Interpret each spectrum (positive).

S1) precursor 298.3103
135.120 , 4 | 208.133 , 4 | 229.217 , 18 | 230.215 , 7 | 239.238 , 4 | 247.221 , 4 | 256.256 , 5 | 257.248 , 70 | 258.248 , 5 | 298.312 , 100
Ion formula probably C19H40NO+. Observed at 498 s.

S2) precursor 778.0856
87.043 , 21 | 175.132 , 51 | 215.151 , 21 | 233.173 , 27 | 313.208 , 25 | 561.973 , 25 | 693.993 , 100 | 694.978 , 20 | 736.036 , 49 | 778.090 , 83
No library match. Formula: undetermined. Losses from the precursor: C3H6 to 736.036. Low-mass fragments fit 87.043 C4H7O2+. Observed at 525 s.

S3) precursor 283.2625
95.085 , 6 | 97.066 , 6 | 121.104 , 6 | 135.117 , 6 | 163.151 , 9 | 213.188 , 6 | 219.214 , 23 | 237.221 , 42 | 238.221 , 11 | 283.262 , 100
Probably FA 16:1 ethyl ester, C18H34O2, as [M+H]+. This scan alone may not settle the call. Observed at 502 s.
Assigned peaks: 95.085 C7H11+; 97.066 C6H9O+; 135.117 C10H15+; 237.221 C16H29O+ (C2H6O lost); 283.262 C18H35O2+ precursor

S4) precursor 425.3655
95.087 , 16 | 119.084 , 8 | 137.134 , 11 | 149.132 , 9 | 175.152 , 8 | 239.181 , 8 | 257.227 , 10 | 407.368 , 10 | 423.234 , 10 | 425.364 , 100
Ion formula probably C26H49O4+. This scan alone may not settle the call. Observed at 519 s.

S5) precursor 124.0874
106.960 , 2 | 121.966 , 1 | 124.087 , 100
Ion formula probably C6H10N3+. This scan alone may not settle the call. Observed at 510 s.

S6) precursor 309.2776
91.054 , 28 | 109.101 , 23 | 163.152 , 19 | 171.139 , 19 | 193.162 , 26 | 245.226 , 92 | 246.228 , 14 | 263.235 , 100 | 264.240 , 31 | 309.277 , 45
Probably FA 18:2 ethyl ester, C20H36O2, as [M+H]+. Observed at 509 s.
Assigned peaks: 91.054 C7H7+; 109.101 C8H13+; 171.139 C10H19O2+; 245.226 C18H29+ (C2H8O2 lost); 263.235 C18H31O+ (C2H6O lost); 309.277 C20H37O2+ precursor

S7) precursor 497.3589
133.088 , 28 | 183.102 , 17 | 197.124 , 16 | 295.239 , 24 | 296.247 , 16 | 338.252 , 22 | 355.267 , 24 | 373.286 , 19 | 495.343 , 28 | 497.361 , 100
Ion formula probably C30H50NaO4+. This ion alone may not settle the call. Observed at 499 s.

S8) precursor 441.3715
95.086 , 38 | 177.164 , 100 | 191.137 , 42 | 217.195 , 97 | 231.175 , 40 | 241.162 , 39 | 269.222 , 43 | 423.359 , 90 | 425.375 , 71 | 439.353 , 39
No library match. Formula candidates: C30H49O2+ 0.81; C25H49N2O4+ 0.15. If C30H49O2+: main product ions: 423.359 C30H47O+, 231.175 C16H23O+, 217.195 C16H25+, 177.164 C13H21+, 95.086 C7H11+. Losses from the precursor: H2O to 423.359. Observed at 499 s.

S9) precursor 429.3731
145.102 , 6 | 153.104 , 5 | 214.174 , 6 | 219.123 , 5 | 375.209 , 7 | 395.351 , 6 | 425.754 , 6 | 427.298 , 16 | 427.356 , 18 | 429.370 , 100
Ion formula probably C29H49O2+. Observed at 519 s.

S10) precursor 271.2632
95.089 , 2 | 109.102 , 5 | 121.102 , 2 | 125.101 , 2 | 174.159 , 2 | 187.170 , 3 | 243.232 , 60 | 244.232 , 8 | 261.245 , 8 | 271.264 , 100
C17H35O2+; most likely C17H34O2 as [M+H]+. No structure assigned. Likely class: Fatty Acyls. Observed at 508 s.
Possible structures for C17H34O2 [M+H]+ (probability): Ethyl pentadecanoate, CCCCCCCCCCCCCCC(=O)OCC: 0.30; none of these: 0.70
Assigned peaks: 109.102 C8H13+; 187.170 C11H23O2+ (C6H12 lost); 243.232 C15H31O2+ (C2H4 lost); 271.264 C17H35O2+ precursor

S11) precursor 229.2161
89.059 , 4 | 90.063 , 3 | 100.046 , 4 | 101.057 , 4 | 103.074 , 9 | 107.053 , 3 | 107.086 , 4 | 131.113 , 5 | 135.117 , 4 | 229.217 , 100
Composition C14H29O2+; not identified further. May be an in-source fragment. Observed at 497 s.

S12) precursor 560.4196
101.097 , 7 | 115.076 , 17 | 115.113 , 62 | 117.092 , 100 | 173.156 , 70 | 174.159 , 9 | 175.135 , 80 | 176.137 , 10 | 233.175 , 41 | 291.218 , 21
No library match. Formula: undetermined. Low-mass fragments fit 115.113 C7H15O+, 115.076 C6H11O2+, 101.097 C6H13O+. Observed at 521 s.

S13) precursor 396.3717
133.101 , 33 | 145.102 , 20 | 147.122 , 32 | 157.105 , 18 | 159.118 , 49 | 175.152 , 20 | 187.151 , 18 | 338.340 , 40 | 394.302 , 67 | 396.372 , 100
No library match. Formula: undetermined. Low-mass fragments fit 145.102 C11H13+, 133.101 C10H13+. Observed at 507 s.

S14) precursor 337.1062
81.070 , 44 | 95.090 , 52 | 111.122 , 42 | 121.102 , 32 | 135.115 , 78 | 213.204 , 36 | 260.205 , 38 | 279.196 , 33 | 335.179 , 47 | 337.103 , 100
Ion formula probably C18H18NaO5+. This scan alone may not settle the call. Observed at 515 s.

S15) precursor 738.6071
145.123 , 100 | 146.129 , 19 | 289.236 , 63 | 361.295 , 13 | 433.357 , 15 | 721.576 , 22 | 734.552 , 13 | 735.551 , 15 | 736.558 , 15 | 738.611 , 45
Ion formula probably C40H84NO10+. This ion alone may not settle the call. Observed at 507 s.
Assigned peaks: 145.123 C8H17O2+; 289.236 C16H33O4+; 361.295 C20H41O5+; 721.576 C40H81O10+ (NH3 lost); 738.611 C40H84NO10+ precursor

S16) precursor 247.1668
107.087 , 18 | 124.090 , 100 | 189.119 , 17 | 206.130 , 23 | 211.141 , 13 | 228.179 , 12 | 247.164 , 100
Ion formula probably C12H19N6+. This scan alone may not settle the call. Some main peaks are unassigned, so the spectrum may be mixed. Observed at 515 s.

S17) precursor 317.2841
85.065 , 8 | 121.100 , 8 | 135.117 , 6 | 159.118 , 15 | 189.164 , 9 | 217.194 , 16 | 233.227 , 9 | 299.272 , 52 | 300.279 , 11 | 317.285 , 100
Composition C22H37O+; not identified further. This scan alone may not settle the call. Observed at 499 s.
Possible structures for C22H36O [M+H]+ (probability): 20-Methylpregn-5-en-3beta-ol, CC(C)C1CCC2C3CC=C4CC(O)CCC4(C)C3CCC12C: 0.07; CCCC1CC2C(CCC3(C)C(O)CCC23)C2(C)CCCC=C12: 0.03; none of these: 0.90
Assigned peaks: 85.065 C5H9O+; 121.100 C9H13+; 135.117 C10H15+; 159.118 C12H15+; 189.164 C14H21+; 217.194 C16H25+; 233.227 C17H29+ (C5H8O lost); 299.272 C22H35+ (H2O lost); 317.285 C22H37O+ precursor

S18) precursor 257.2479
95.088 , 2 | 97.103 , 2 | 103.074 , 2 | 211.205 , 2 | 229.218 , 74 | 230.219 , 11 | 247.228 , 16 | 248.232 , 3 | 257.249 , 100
Tentatively Ethyl myristate, CCCCCCCCCCCCCC(=O)OCC or a related isomer (C16H32O2, [M+H]+). Observed at 496 s.
Possible structures for C16H32O2 [M+H]+ (probability): Ethyl myristate, CCCCCCCCCCCCCC(=O)OCC: 0.70; none of these: 0.30
Assigned peaks: 229.218 C14H29O2+ (C2H4 lost); 257.249 C16H33O2+ precursor

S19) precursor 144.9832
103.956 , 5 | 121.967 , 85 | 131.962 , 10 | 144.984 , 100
Reads as chromium adduct ion (CrC2H7NO3+). Observed at 522 s.

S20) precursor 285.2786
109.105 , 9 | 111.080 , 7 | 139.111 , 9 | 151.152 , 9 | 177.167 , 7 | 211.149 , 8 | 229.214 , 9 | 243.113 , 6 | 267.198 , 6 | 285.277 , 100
A weak lead: FA 14:0 ester of butanol, C18H36O2, [M+H]+. Observed at 494 s.

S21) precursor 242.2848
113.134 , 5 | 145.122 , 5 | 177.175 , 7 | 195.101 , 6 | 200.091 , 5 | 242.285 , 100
Ion formula probably C16H36N+. Observed at 512 s.

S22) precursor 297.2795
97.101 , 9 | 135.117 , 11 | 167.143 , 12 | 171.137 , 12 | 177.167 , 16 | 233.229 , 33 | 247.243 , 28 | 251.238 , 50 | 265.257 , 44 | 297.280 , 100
Probably FA 18:1 methyl ester, C19H36O2, as [M+H]+. Observed at 518 s.

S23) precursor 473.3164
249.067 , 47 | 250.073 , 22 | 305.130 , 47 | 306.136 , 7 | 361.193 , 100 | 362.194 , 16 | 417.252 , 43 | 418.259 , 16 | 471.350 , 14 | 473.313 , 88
C29H46O3P+; most likely C29H45O3P as [M+H]+. No structure assigned. Observed at 508 s.
Possible structures for C29H45O3P [M+H]+ (probability): CC(C)(C)c1ccc(OP(C)(=O)Oc2ccc(C(C)(C)C)cc2C(C)(C)C)c(C(C)(C)C)c1: 0.25; bis(2,4-ditert-butylphenyl) methyl phosphite, COP(Oc1ccc(C(C)(C)C)cc1C(C)(C)C)Oc1ccc(C(C)(C)C)cc1C(C)(C)C: 0.14; Cc1cc(C(C)(C)C)c(OP(O)Oc2ccc(C(C)(C)C)cc2C(C)(C)C)c(C(C)(C)C)c1: 0.11; none of these: 0.50
Assigned peaks: 249.067 C13H14O3P+; 305.130 C17H22O3P+; 361.193 C21H30O3P+; 417.252 C25H38O3P+ (C4H8 lost); 473.313 C29H46O3P+ precursor

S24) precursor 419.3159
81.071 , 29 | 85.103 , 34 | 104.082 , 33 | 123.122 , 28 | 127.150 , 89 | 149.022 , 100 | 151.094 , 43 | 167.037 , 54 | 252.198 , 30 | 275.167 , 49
C26H43O4+; most likely C26H42O4 as [M+H]+. No structure assigned. Some main peaks are unassigned, so the spectrum may be mixed. Observed at 523 s.

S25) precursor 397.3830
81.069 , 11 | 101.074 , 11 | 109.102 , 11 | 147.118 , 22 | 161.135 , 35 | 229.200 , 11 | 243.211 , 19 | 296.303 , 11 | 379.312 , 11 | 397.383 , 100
Composition C29H49+; not identified further. This scan alone may not settle the call. Observed at 501 s.

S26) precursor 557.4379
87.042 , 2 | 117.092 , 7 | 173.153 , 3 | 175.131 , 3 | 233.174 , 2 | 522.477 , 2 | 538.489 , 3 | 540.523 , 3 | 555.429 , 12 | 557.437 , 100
Ion formula probably C30H62NaO7+. This ion alone may not settle the call. Observed at 516 s.

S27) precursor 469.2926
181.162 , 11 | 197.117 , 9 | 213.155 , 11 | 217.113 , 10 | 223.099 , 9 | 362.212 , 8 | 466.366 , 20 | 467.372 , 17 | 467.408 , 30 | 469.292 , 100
Ion formula probably C27H42NaO5+. This ion alone may not settle the call. Observed at 506 s.

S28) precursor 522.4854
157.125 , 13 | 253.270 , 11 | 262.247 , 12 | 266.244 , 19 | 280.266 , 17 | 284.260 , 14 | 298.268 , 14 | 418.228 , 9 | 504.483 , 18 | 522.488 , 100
Composition C33H64NO3+; not identified further. This scan alone may not settle the call. Observed at 522 s.

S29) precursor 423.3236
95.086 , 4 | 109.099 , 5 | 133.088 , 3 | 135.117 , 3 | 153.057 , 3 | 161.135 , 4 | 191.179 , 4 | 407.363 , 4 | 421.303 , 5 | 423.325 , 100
Ion formula probably C29H43O2+. This scan alone may not settle the call. Observed at 494 s.

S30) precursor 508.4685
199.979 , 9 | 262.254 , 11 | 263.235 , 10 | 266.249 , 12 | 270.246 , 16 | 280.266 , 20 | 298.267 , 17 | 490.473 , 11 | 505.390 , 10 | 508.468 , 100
Composition C32H62NO3+; not identified further. This scan alone may not settle the call. Observed at 505 s.

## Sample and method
Species: Homo sapiens
Acquired on: maXis
Preparation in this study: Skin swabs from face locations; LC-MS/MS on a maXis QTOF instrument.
Treatment: Colgate facial cleanser
Material: facial skin swab
Time: day 14, 0 hours after use
Dataset: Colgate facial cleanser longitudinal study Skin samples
